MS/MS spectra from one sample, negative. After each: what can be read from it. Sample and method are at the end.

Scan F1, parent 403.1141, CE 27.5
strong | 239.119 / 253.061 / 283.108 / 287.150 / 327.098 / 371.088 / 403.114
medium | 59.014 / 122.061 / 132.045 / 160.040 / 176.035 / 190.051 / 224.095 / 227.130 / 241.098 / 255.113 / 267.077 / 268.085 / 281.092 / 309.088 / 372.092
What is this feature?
Ion C19H19N2O8-, likely [M-H]- of C19H20N2O8; structure open.

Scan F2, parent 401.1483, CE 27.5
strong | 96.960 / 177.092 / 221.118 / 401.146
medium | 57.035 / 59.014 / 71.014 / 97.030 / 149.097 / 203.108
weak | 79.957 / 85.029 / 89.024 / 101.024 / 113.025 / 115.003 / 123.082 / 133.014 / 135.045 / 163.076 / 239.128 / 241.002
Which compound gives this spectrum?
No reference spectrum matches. Formula: undetermined. Fragments with one fitting formula: 101.024 C4H5O3-, 97.030 C5H5O2-, 71.014 C3H3O2-, 59.014 C2H3O2-, 57.035 C3H5O-.

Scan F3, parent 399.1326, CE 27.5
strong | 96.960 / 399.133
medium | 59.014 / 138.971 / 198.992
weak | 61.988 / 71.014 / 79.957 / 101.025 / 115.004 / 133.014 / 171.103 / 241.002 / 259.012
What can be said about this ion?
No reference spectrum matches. Formula: undetermined. Fragments with one fitting formula: 71.014 C3H3O2-, 59.014 C2H3O2-.

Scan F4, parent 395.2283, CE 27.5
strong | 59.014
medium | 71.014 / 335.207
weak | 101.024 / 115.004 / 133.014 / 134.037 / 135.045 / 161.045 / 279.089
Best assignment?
Ion C18H35O9-, likely [M+CH3COO]- of C16H32O7; structure open. Likely class: Fatty Acyls. Estimated probability 0.71.
Peak formulas, by exact mass: m/z 59.014 C2H3O2- | m/z 71.014 C3H3O2- | m/z 101.024 C4H5O3- | m/z 335.207 C16H31O7- (loss of C2H4O2)

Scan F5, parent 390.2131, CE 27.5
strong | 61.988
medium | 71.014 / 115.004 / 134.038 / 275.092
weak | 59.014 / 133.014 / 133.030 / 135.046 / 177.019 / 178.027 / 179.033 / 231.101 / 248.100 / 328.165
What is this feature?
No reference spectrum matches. Tentative formulas, best first: C18H32NO8- (71% of fragment height). If C18H32NO8-: assigned ions: 133.030 C8H5O2-, 133.014 C4H5O5-, 115.004 C4H3O4-, 71.014 C3H3O2-.

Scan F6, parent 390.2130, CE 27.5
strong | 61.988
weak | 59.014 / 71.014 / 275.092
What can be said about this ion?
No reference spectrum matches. Tentative formulas, best first: C18H32NO8- (85% of fragment height).

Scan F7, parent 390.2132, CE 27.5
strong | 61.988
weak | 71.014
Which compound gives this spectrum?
Tentative composition C18H32NO8-. Estimated probability 0.52.

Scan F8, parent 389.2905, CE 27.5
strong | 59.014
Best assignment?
Tentative composition C21H41O6-. Estimated probability 0.89.
Peak formulas, by exact mass: m/z 59.014 C2H3O2-

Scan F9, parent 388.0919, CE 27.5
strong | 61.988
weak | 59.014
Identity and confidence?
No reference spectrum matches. Tentative formulas, best first: C14H19N3O8P- (85% of fragment height); C15H19ClN3O7- (85% of fragment height).

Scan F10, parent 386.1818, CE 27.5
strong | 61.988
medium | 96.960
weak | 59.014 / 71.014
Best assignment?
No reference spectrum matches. Tentative formulas, best first: C18H28NO8- (86% of fragment height).

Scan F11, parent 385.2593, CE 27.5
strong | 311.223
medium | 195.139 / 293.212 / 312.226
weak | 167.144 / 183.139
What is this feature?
The ion is C21H37O6-.

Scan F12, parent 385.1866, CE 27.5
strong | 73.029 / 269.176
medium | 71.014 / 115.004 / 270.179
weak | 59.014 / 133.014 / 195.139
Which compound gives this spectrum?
Tentative composition C19H29O8-. Estimated probability 0.83.
Peak formulas, by exact mass: m/z 71.014 C3H3O2- | m/z 73.029 C3H5O2- | m/z 115.004 C4H3O4- | m/z 133.014 C4H5O5-

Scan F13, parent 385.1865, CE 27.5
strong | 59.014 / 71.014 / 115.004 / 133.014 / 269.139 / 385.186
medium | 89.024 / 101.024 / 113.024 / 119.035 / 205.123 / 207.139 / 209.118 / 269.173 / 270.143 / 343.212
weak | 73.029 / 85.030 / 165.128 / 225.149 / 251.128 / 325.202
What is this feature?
Ion C19H29O8-, likely [M-H]- of C19H30O8; structure open. Estimated probability 0.83.
Peak formulas, by exact mass: m/z 59.014 C2H3O2- | m/z 71.014 C3H3O2- | m/z 73.029 C3H5O2- | m/z 85.030 C4H5O2- | m/z 89.024 C3H5O3- | m/z 101.024 C4H5O3- | m/z 113.024 C5H5O3- | m/z 115.004 C4H3O4- | m/z 119.035 C4H7O4- | m/z 133.014 C4H5O5- | m/z 207.139 C13H19O2- (loss of C6H10O6) | m/z 209.118 C12H17O3- (loss of C7H12O5) | m/z 269.139 C14H21O5- (loss of C5H8O3) | m/z 385.186 C19H29O8- precursor

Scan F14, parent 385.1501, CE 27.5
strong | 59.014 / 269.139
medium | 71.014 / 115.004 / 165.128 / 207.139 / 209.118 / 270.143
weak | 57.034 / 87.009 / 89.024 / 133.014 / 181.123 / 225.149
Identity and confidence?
Ion C18H25O9-, likely [M-H]- of C18H26O9; structure open.

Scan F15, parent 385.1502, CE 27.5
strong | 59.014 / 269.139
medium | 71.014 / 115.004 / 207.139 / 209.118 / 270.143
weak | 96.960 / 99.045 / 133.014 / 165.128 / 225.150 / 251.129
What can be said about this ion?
Ion C18H25O9-, likely [M-H]- of C18H26O9; structure open.

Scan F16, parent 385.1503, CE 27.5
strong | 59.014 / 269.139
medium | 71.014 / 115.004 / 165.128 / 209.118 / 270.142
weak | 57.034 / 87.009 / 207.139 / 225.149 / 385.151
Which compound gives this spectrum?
Ion C18H25O9-, likely [M-H]- of C18H26O9; structure open.

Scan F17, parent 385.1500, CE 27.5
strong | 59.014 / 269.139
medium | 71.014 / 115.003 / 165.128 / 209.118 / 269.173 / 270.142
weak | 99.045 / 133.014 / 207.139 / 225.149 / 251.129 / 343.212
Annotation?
Ion C18H25O9-, likely [M-H]- of C18H26O9; structure open.

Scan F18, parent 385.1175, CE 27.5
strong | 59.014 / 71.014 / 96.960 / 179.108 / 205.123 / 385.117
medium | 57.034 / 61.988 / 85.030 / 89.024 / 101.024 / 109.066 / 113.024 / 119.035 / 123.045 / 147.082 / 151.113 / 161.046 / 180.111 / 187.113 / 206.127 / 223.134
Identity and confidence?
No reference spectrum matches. Formula: undetermined. Fragments with one fitting formula: 147.082 C10H11O-, 123.045 C7H7O2-, 113.024 C5H5O3-, 109.066 C7H9O-, 101.024 C4H5O3-, 89.024 C3H5O3-, 85.030 C4H5O2-, 71.014 C3H3O2-, 59.014 C2H3O2-, 57.034 C3H5O-.

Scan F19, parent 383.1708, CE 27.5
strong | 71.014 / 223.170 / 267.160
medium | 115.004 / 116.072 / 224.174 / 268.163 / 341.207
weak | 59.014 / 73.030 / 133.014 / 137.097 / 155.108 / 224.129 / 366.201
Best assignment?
Tentative composition C19H27O8-. Estimated probability 0.61.
Peak formulas, by exact mass: m/z 71.014 C3H3O2- | m/z 73.030 C3H5O2- | m/z 115.004 C4H3O4- | m/z 223.170 C14H23O2- (loss of C5H4O6)

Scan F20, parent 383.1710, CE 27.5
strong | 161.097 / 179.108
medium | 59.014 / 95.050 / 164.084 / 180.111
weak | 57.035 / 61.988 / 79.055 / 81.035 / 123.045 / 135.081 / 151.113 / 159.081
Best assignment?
Ion C19H27O8-, likely [M-H]- of C19H28O8; structure open. Estimated probability 0.85.
Peak formulas, by exact mass: m/z 57.035 C3H5O- | m/z 59.014 C2H3O2- | m/z 95.050 C6H7O- | m/z 161.097 C11H13O- | m/z 179.108 C11H15O2-

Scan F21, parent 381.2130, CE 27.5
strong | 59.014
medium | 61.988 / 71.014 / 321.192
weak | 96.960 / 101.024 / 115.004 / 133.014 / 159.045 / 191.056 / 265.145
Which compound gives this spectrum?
Tentative composition C17H33O9-. Estimated probability 0.77.
Peak formulas, by exact mass: m/z 59.014 C2H3O2- | m/z 71.014 C3H3O2- | m/z 115.004 C4H3O4- | m/z 133.014 C4H5O5-

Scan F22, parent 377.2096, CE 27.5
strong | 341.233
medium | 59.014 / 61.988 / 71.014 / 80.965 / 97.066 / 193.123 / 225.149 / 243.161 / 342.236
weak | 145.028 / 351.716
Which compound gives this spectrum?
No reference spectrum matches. Formula: undetermined. Precursor loses HCl to 341.233. Fragments with one fitting formula: 97.066 C6H9O-, 71.014 C3H3O2-, 59.014 C2H3O2-.

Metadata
Organism listed for the study: Solanum nigrum
Acquired on: Q Exactive
Title: Reference metabolome of Solanum nigrum, several tissues, redundant spectra removed
